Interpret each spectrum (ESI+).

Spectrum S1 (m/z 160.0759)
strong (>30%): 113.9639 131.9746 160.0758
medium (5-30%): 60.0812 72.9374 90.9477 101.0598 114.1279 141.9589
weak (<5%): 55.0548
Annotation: Composition C10H10NO+; not identified further. This scan alone may not settle the call. Some main peaks are unassigned, so the spectrum may be mixed. Retention time: 28 s.

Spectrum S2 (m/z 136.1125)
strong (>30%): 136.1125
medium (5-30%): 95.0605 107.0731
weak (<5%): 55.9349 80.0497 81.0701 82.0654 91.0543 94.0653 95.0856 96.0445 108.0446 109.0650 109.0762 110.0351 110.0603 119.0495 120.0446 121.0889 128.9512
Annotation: Composition C9H14N+; not identified further. Retention time: 29 s.

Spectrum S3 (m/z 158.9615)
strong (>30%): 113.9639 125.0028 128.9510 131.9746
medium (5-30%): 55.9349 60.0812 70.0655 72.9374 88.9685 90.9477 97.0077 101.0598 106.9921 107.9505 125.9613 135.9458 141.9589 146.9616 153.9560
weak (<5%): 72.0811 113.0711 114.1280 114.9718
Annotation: Reads as inorganic or metal-containing ion. Estimated probability 0.80. Retention time: 29 s.

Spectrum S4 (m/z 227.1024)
strong (>30%): 70.0655 [C4H8N+] 181.0975 [C9H13N2O2+] 209.0924 [C10H13N2O3+]
medium (5-30%): 84.0445 [C4H6NO+] 100.1121 116.0708 [C5H10NO2+] 210.1125 210.1237 227.1023 [C10H15N2O4+ precursor]
weak (<5%): 71.0689 110.0603 [C6H8NO+]
Annotation: [M+H]+ of C10H14N2O4; probably Cyclo(Pro-Glu), O=C(O)CCC1NC(=O)C2CCCN2C1=O or a near isomer. Likely class: Carboxylic acids and derivatives. Estimated probability 0.74. Retention time: 29 s.
Candidates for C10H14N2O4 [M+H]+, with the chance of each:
Cyclo(Pro-Glu), O=C(O)CCC1NC(=O)C2CCCN2C1=O, p=74%
none of these, p=26%

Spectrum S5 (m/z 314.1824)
strong (>30%): 85.0286 [C4H5O2+] 101.0599 [C5H9O2+] 143.0706 [C7H11O3+] 269.1134
medium (5-30%): 59.0496 [C3H7O+] 70.0655 81.0337 [C5H5O+] 84.0809 87.0442 [C4H7O2+] 97.0285 [C5H5O2+] 113.0599 [C6H9O2+] 116.0709 144.0739 155.0704 [C8H11O3+] 161.0810 [C7H13O4+] 167.0708 [C9H11O3+] 185.0813 [C9H13O4+] 211.1081 283.0747
weak (<5%): 57.0340 [C3H5O+] 72.0811 83.0494 [C5H7O+] 86.0966 99.0442 [C5H7O2+] 119.0706 [C5H11O3+] 127.0393 [C6H7O3+] 203.0922 [C9H15O5+] 243.1232 [C12H19O5+] 270.1163 287.1969
Annotation: Ion C12H28NO8+, likely [M+NH4]+ of C12H24O8; structure open. Estimated probability 0.79. Retention time: 30 s.

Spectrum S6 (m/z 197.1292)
strong (>30%): 97.0762 [C5H9N2+] 197.1291 [C10H17N2O2+ precursor]
medium (5-30%): 55.0548 [C4H7+] 81.0337 [C5H5O+] 101.0599 [C5H9O2+] 152.0709 [C8H10NO2+] 178.0867 180.0658
weak (<5%): 83.0494 [C5H7O+] 84.0809 [C5H10N+] 86.0965 [C5H12N+] 96.0445 [C5H6NO+] 98.0795 110.0604 [C6H8NO+] 120.0812 [C8H10N+] 124.0761 [C7H10NO+] 136.0762 [C8H10NO+] 150.0917 [C9H12NO+] 151.0869 [C8H11N2O+] 168.0406 170.0813 179.0820 179.0900 179.1070
Annotation: Tentative composition C10H17N2O2+. Estimated probability 0.59. Retention time: 30 s.

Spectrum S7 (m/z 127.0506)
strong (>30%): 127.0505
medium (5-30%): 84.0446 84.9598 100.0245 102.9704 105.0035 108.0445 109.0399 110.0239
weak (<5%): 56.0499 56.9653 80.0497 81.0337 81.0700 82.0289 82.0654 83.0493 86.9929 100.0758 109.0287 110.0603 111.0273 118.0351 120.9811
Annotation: Likely Thymine, Cc1cnc(O)nc1O (C5H6N2O2, [M+H]+). Retention time: 31 s.

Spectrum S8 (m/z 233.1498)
strong (>30%): 74.0604 [C3H8NO+]
medium (5-30%): 56.0500 [C3H6N+] 86.0966 [C5H12N+] 101.0711 [C4H9N2O+] 132.1023 [C6H14NO2+] 187.1446 [C9H19N2O2+] 215.1394 [C10H19N2O3+] 233.1494 [C10H21N2O4+ precursor]
weak (<5%): 81.0337 [C5H5O+] 142.0866 [C7H12NO2+]
Annotation: Ion C10H21N2O4+, likely [M+H]+ of C10H20N2O4; structure open. Likely class: Carboxylic acids and derivatives. Estimated probability 0.98. Retention time: 32 s.
Candidates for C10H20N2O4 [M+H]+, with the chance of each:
Threonylleucine, CC(C)CC(NC(=O)C(N)C(C)O)C(=O)O, p=30%
Thr-Ile, CCC(C)C(NC(=O)C(N)C(C)O)C(=O)O, p=10%
none of these, p=60%

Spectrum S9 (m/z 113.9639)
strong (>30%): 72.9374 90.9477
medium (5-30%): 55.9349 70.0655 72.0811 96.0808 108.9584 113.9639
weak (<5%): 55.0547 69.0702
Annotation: Reads as iron adduct ion (FeC2H4NO+). Estimated probability 0.97. Retention time: 33 s.

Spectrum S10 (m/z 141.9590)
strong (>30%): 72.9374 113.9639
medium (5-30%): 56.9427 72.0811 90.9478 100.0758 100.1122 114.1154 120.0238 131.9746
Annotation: Reads as inorganic or metal-containing ion. Estimated probability 0.80. Retention time: 34 s.

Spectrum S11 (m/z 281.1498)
strong (>30%): 72.0811 [C4H10N+] 136.0761 [C8H10NO+] 281.1495 [C14H21N2O4+ precursor]
medium (5-30%): 55.0547 [C4H7+] 86.0966 [C5H12N+] 101.0598 [C5H9O2+] 110.0715 137.0795 181.0975 [C9H13N2O2+] 182.0818 [C9H12NO3+] 182.1181 [C10H16NO2+] 263.1390 [C14H19N2O3+]
weak (<5%): 84.0809 [C5H10N+] 119.0494 [C8H7O+] 120.0813 [C8H10N+] 165.0545 [C9H9O3+] 264.1229 [C14H18NO4+]
Annotation: [M+H]+ of C14H20N2O4; a weak lead is Val-Tyr, CC(C)C(N)C(=O)NC(Cc1ccc(O)cc1)C(=O)O or something close to it. Likely class: Carboxylic acids and derivatives. Estimated probability 0.66. Retention time: 35 s.
Candidates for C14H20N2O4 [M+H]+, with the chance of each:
Val-Tyr, CC(C)C(N)C(=O)NC(Cc1ccc(O)cc1)C(=O)O, p=21%
Tyrosyl-Valine, CC(C)C(NC(=O)C(N)Cc1ccc(O)cc1)C(=O)O, p=5%
none of these, p=74%

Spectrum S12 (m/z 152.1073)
strong (>30%): 96.0444 [C5H6NO+] 152.1072 [C9H14NO+ precursor]
medium (5-30%): 57.0704 [C4H9+] 89.0598 100.0245 101.0253 102.0219 105.0034 107.0493 [C7H7O+] 108.0446 [C6H6NO+] 110.0603 [C6H8NO+] 111.9686 124.0760 [C7H10NO+] 125.0600 126.0553 128.0195 129.0200 130.0172
weak (<5%): 79.0545 [C6H7+] 82.0653 [C5H8N+] 97.0478 106.0041 107.0009 107.0856 [C8H11+] 110.0088 111.0553 118.0350 136.0397 136.0760 [C8H10NO+]
Annotation: Tentative composition C9H14NO+. Estimated probability 0.56. Retention time: 36 s.

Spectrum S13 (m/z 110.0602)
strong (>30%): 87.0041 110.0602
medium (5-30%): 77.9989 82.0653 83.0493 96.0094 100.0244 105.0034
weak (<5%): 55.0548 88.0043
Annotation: Tentative composition C6H8NO+. This scan alone may not settle the call. Some main peaks are unassigned, so the spectrum may be mixed. Retention time: 36 s.

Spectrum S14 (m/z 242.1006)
strong (>30%): 242.1010 [C9H17NNaO5+ precursor]
medium (5-30%): 55.0548 [C4H7+] 70.0655 [C4H8N+] 72.0811 [C4H10N+] 84.0446 [C4H6NO+] 84.0810 [C5H10N+] 86.0967 [C5H12N+] 98.0965 [C6H12N+] 100.1121 [C6H14N+] 101.0599 [C5H9O2+] 108.0444 [C6H6NO+] 109.0287 [C6H5O2+] 111.0442 [C6H7O2+] 112.0758 [C6H10NO+] 123.0443 [C7H7O2+] 126.0553 [C6H8NO2+] 127.0505 137.0602 [C8H9O2+] 142.0504 [C6H8NO3+] 153.0526 [C6H10NaO3+] 196.0974 196.1086 197.1290 206.0929 224.0910 225.1227
weak (<5%): 71.0495 [C4H7O+] 81.0337 [C5H5O+] 83.0494 [C5H7O+] 91.8883 98.9843 122.0604 [C7H8NO+] 124.0763 [C7H10NO+] 134.0966 179.0708 197.1655
Annotation: Tentative composition C9H17NNaO5+. Estimated probability 0.78. Retention time: 36 s.
Candidates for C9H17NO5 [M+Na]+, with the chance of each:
pantothenic acid, CC(C)(CO)C(O)C(=O)NCCC(=O)O, p=26%
none of these, p=74%

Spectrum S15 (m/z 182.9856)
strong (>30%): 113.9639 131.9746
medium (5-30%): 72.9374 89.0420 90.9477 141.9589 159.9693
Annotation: Reads as inorganic or metal-containing ion. Estimated probability 0.80. Retention time: 37 s.

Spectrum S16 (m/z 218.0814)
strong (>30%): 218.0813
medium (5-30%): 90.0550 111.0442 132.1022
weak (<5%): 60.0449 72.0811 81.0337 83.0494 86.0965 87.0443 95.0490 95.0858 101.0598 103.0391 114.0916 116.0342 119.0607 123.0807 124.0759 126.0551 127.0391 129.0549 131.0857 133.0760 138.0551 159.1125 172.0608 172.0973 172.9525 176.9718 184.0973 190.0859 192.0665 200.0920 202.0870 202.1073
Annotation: Tentative composition C12H12NO3+. This ion alone may not settle the call. Retention time: 37 s.

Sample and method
Species: Homo sapiens
MS platform: Q Exactive
Preparation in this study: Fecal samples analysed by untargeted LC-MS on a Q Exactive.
Material: feces
Clinical group: inflammatory bowel disease
Title: IBD Stool Samples Metabolomics
Tags: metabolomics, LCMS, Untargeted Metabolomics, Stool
